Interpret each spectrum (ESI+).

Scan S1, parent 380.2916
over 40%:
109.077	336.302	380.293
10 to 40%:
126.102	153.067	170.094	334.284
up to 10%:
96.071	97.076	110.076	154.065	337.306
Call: C21H38N3O3+; most likely C21H37N3O3 as [M+H]+. No structure assigned. Likely class: Carboxylic acids and derivatives. Elutes at 6.2 min.
Assigned peaks: 380.293 C21H38N3O3+ (precursor); 336.302 C20H38N3O+ (loss of CO2); 170.094 C7H12N3O2+; 154.065 C11H8N+; 153.067 C7H9N2O2+; 126.102 C6H12N3+; 97.076 C5H9N2+
Ranked candidates for C21H37N3O3 [M+H]+: CCCCCCCCCCCCCC(=O)NC(Cc1cncn1C)C(=O)O (in silico) 22%; none of these 78%

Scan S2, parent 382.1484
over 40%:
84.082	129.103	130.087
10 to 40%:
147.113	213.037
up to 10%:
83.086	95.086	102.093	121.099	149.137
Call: Low-mass fragments fit 147.113 C6H15N2O2+, 130.087 C6H12NO2+, 129.103 C6H13N2O+, 95.086 C7H11+, 84.082 C5H10N+, 83.086 C6H11+. Possible markers: 84.082 (lysine or pipecolate immonium). Elutes at 6.3 min.

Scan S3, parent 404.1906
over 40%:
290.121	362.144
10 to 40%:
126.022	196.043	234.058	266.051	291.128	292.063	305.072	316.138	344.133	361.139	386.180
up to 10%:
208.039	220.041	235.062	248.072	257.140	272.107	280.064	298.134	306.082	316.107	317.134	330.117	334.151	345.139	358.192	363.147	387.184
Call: Neutral losses: H2O to 386.180, C3H6 to 362.144. Elutes at 6.9 min.

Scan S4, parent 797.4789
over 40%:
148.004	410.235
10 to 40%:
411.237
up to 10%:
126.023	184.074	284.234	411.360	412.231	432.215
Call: A weak lead: FA 18:2 amide of taurine, C20H37NO4S, [2M+Na]+. This ion alone may not settle the call. Elutes at 6.9 min.
Assigned peaks: 184.074 C10H11NNaO+

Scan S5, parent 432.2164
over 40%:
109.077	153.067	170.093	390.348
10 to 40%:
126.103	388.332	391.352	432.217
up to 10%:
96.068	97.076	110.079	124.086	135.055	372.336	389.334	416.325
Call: Low-mass fragments fit 170.093 C7H12N3O2+, 153.067 C7H9N2O2+, 109.077 C6H9N2+. Elutes at 7.0 min.

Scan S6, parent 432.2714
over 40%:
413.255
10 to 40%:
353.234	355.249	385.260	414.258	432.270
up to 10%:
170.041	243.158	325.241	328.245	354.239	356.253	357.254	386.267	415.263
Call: Best ion formula, uncertain: C23H39NNaO5+. A better scan would help confirm this. Elutes at 7.4 min.
Assigned peaks: 432.270 C23H39NNaO5+ (precursor); 385.260 C22H36NNaO3+•; 355.249 C20H35O5+ (loss of C3H4NNa); 353.234 C20H33O5+ (loss of C3H6NNa)

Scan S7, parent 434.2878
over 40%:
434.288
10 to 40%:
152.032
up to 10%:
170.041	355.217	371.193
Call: Best ion formula, uncertain: C23H41NNaO5+. Elutes at 7.8 min.

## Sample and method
Source given for the study: food metagenome
Instrument: maXis
Study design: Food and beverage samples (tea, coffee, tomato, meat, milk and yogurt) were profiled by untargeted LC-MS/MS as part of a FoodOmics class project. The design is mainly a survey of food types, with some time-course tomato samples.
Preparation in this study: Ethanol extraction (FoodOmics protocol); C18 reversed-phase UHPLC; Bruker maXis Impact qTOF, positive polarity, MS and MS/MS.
Extract: ethanol
Method: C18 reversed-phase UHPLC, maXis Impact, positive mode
Material: turkey
Data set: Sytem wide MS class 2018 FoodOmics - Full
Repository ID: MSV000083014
